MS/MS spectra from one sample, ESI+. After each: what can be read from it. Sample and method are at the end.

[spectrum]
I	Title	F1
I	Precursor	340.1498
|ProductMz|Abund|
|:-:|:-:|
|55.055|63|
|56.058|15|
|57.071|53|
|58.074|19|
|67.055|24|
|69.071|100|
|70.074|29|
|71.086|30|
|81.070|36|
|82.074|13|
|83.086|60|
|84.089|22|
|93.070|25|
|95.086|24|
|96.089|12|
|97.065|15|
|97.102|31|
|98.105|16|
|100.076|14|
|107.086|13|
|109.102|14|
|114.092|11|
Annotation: Best ion formula, uncertain: C15H22N3O6+. The call may need more than this one scan. (p = 0.60) The spectrum may be mixed. Observed at 14.3 min. CE 55.
Assigned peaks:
- 55.055 C4H7+
- 57.071 C4H9+
- 67.055 C5H7+
- 69.071 C5H9+
- 71.086 C5H11+
- 81.070 C6H9+
- 83.086 C6H11+
- 93.070 C7H9+
- 95.086 C7H11+
- 97.065 C6H9O+
- 97.102 C7H13+
- 100.076 C5H10NO+
- 107.086 C8H11+
- 109.102 C8H13+
- 114.092 C6H12NO+

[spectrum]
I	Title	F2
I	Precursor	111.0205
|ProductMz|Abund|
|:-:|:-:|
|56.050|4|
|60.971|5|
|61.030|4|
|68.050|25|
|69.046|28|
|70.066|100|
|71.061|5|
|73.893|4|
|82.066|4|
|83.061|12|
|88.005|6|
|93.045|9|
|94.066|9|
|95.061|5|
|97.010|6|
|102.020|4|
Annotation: No formula scored well. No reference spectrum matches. Observed at 14.3 min. CE 55.

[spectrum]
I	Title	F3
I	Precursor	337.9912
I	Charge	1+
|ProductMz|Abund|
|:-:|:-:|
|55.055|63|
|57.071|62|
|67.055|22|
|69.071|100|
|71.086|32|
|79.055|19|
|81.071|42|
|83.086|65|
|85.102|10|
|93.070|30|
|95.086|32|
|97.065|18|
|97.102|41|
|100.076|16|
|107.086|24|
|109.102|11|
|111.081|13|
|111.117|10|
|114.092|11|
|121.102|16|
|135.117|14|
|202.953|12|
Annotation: By mass alone: 135.117 C10H15+, 121.102 C9H13+, 114.092 C6H12NO+, 111.117 C8H15+, 111.081 C7H11O+, 109.102 C8H13+, 107.086 C8H11+, 100.076 C5H10NO+, 97.102 C7H13+, 97.065 C6H9O+, 95.086 C7H11+, 93.070 C7H9+, 85.102 C6H13+, 83.086 C6H11+, 81.071 C6H9+, 79.055 C6H7+, 71.086 C5H11+, 69.071 C5H9+, 67.055 C5H7+. No formula scored well. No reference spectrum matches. The spectrum may be mixed. Observed at 14.3 min. CE 55.

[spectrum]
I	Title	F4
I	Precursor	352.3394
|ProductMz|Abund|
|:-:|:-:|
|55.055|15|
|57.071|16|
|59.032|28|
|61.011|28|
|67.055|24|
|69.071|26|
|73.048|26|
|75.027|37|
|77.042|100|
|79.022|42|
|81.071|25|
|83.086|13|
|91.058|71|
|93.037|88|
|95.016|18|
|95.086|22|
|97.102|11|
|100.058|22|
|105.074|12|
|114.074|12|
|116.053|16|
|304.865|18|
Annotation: By mass alone: 97.102 C7H13+, 95.086 C7H11+, 83.086 C6H11+, 81.071 C6H9+, 69.071 C5H9+, 67.055 C5H7+. No formula scored well. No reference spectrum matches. Observed at 14.3 min. CE 55.

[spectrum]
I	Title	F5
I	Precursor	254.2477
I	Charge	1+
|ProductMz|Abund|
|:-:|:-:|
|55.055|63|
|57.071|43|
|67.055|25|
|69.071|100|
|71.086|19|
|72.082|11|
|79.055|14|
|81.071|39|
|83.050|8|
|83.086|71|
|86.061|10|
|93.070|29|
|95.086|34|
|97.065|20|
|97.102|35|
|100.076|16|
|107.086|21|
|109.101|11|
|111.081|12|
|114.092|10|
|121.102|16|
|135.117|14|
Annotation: A weak lead: FA 16:1 amide, C16H31NO, [M+H]+. (p = 0.67). Observed at 14.3 min. CE 55.
Assigned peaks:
- 55.055 C4H7+
- 57.071 C4H9+
- 67.055 C5H7+
- 69.071 C5H9+
- 71.086 C5H11+
- 72.082 C4H10N+
- 79.055 C6H7+
- 81.071 C6H9+
- 83.050 C5H7O+
- 83.086 C6H11+
- 86.061 C4H8NO+
- 93.070 C7H9+
- 95.086 C7H11+
- 97.065 C6H9O+
- 97.102 C7H13+
- 100.076 C5H10NO+
- 107.086 C8H11+
- 109.101 C8H13+
- 111.081 C7H11O+
- 114.092 C6H12NO+
- 121.102 C9H13+
- 135.117 C10H15+

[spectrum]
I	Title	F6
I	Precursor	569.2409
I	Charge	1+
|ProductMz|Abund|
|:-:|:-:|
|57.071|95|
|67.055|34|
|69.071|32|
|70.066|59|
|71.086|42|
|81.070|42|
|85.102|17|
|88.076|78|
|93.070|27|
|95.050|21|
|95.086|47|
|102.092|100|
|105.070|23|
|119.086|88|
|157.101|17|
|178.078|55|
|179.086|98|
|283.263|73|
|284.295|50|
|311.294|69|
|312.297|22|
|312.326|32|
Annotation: Ion C35H34N2NaO4+, likely [M+Na]+ of C35H34N2O4; structure open. This ion alone may not settle the call. (p = 0.81). Observed at 14.4 min. CE 55.
Assigned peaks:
- 57.071 C4H9+
- 67.055 C5H7+
- 69.071 C5H9+
- 70.066 C4H8N+
- 71.086 C5H11+
- 81.070 C6H9+
- 85.102 C6H13+
- 88.076 C4H10NO+
- 93.070 C7H9+
- 95.050 C6H7O+
- 95.086 C7H11+
- 102.092 C5H12NO+
- 105.070 C8H9+
- 119.086 C9H11+
- 157.101 C12H13+
- 178.078 C14H10+•
- 179.086 C14H11+

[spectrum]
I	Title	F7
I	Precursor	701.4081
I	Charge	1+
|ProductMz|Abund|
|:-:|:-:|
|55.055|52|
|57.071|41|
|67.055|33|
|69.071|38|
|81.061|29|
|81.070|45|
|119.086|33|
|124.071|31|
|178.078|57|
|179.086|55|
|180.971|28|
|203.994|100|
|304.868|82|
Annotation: Best ion formula, uncertain: C42H63KO4P+. This ion alone may not settle the call. (p = 0.58). Observed at 14.3 min. CE 55.
Assigned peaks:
- 55.055 C4H7+
- 57.071 C4H9+
- 67.055 C5H7+
- 69.071 C5H9+
- 81.070 C6H9+
- 119.086 C9H11+
- 178.078 C14H10+•
- 179.086 C14H11+

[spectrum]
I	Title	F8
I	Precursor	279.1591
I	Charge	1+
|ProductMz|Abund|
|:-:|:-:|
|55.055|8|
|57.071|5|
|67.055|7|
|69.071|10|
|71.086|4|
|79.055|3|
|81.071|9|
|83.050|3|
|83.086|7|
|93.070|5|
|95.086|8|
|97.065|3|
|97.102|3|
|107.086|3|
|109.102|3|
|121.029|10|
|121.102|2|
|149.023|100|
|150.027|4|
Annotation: By mass alone: 95.086 C7H11+, 83.086 C6H11+, 81.071 C6H9+, 69.071 C5H9+, 67.055 C5H7+. No formula scored well. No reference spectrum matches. Observed at 14.3 min. CE 55.

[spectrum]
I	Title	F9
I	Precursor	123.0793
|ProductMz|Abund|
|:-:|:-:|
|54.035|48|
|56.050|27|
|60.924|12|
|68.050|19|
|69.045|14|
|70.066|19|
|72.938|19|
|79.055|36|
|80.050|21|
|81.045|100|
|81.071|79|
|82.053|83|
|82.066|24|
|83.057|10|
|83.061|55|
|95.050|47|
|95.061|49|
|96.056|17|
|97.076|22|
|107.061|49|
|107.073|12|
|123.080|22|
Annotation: By mass alone: 107.061 C6H7N2+, 96.056 C4H6N3+, 95.061 C5H7N2+, 95.050 C6H7O+, 83.061 C4H7N2+, 82.066 C5H8N+, 81.071 C6H9+, 81.045 C4H5N2+, 80.050 C5H6N+, 79.055 C6H7+, 70.066 C4H8N+, 69.045 C3H5N2+, 68.050 C4H6N+, 56.050 C3H6N+. No formula scored well. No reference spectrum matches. Observed at 14.3 min. CE 55.

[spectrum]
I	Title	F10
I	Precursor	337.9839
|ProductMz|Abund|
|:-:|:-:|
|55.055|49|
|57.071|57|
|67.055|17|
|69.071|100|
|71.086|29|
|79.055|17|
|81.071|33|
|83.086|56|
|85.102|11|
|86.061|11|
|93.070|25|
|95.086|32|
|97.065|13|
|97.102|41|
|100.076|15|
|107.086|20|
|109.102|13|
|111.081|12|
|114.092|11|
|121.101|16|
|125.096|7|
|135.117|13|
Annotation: By mass alone: 135.117 C10H15+, 125.096 C8H13O+, 121.101 C9H13+, 114.092 C6H12NO+, 111.081 C7H11O+, 109.102 C8H13+, 107.086 C8H11+, 100.076 C5H10NO+, 97.102 C7H13+, 97.065 C6H9O+, 95.086 C7H11+, 93.070 C7H9+, 86.061 C4H8NO+, 85.102 C6H13+, 83.086 C6H11+, 81.071 C6H9+, 79.055 C6H7+, 71.086 C5H11+, 69.071 C5H9+, 67.055 C5H7+, 57.071 C4H9+. No formula scored well. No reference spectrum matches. Observed at 14.3 min. CE 55.

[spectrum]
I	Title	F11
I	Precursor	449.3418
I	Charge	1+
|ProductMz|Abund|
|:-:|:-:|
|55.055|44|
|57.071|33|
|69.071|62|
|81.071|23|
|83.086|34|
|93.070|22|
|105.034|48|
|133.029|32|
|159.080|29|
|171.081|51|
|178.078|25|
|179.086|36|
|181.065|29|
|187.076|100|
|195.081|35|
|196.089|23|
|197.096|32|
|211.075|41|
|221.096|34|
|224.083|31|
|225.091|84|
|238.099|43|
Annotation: Ion C31H45O2+, likely [M+H]+ of C31H44O2; structure open. Likely class: Prenol lipids. (p = 0.86). Observed at 14.3 min. CE 55.
Ranked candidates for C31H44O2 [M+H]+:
- CC(=CCC1=C(C)C(=O)c2ccccc2C1=O)CCC=C(C)CCCC(C)CCCC(C)C, p=34%
- C#CC(C)(CCCC(C)CCCC(C)CCCC(C)C)C1=C(C)C(=O)c2ccccc2C1=O, p=4%
- not listed, p=62%
Assigned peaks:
- 55.055 C4H7+
- 57.071 C4H9+
- 69.071 C5H9+
- 81.071 C6H9+
- 83.086 C6H11+
- 93.070 C7H9+
- 105.034 C7H5O+
- 133.029 C8H5O2+
- 159.080 C11H11O+
- 171.081 C12H11O+
- 178.078 C14H10+•
- 179.086 C14H11+
- 181.065 C13H9O+
- 187.076 C12H11O2+
- 195.081 C14H11O+
- 196.089 C14H12O+•
- 197.096 C14H13O+
- 211.075 C14H11O2+
- 221.096 C16H13O+
- 224.083 C15H12O2+•
- 225.091 C15H13O2+
- 238.099 C16H14O2+•

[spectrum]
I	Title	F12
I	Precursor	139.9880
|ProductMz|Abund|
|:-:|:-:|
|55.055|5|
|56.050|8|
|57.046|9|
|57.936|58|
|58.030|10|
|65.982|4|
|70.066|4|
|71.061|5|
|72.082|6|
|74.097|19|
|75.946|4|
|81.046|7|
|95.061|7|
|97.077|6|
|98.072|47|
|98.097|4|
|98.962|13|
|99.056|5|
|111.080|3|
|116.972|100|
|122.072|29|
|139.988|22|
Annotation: Probably not a sample metabolite as such: nickel adduct ion, NiC4H6N2+. (p = 0.60). Observed at 14.4 min. CE 55.

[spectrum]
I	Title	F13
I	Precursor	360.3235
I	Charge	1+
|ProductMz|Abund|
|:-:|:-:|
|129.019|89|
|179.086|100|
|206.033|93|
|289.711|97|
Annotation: The ion is C22H43NNaO+. This ion alone may not settle the call. Some main peaks are unassigned, so the spectrum may be mixed. Observed at 14.4 min. CE 55.

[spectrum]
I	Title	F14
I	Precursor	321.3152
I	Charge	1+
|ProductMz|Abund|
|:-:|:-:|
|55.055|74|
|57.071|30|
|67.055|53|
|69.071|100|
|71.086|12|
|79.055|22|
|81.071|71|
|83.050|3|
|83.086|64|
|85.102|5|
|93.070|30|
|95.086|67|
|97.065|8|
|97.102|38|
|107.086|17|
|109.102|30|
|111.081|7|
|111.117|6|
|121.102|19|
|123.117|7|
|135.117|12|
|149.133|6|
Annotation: Ion C22H41O+, likely [M+H-H2O]+ of C22H42O2; structure open. Likely class: Fatty Acyls. (p = 0.85). Observed at 14.3 min. CE 55.
Assigned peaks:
- 55.055 C4H7+
- 57.071 C4H9+
- 67.055 C5H7+
- 69.071 C5H9+
- 71.086 C5H11+
- 79.055 C6H7+
- 81.071 C6H9+
- 83.086 C6H11+
- 85.102 C6H13+
- 93.070 C7H9+
- 95.086 C7H11+
- 97.065 C6H9O+
- 97.102 C7H13+
- 107.086 C8H11+
- 109.102 C8H13+
- 111.081 C7H11O+
- 111.117 C8H15+
- 121.102 C9H13+
- 123.117 C9H15+
- 135.117 C10H15+
- 149.133 C11H17+

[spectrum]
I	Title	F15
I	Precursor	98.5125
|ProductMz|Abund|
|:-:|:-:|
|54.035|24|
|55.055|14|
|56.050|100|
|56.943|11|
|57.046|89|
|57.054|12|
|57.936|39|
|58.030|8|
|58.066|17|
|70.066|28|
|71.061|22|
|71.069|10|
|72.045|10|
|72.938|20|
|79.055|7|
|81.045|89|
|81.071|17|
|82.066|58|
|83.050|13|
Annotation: No formula scored well. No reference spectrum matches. Observed at 14.3 min. CE 55.

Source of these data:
Organism or sample type: Bacteroides fragilis
Instrument: Thermo Q-Exactive HF
Run details: material: microbial cells; treatment: 13C-labelled inulin tracer; strain: ATCC 25285; time: 24 h; method: Fmoc-derivatization-LC-HRMS
Data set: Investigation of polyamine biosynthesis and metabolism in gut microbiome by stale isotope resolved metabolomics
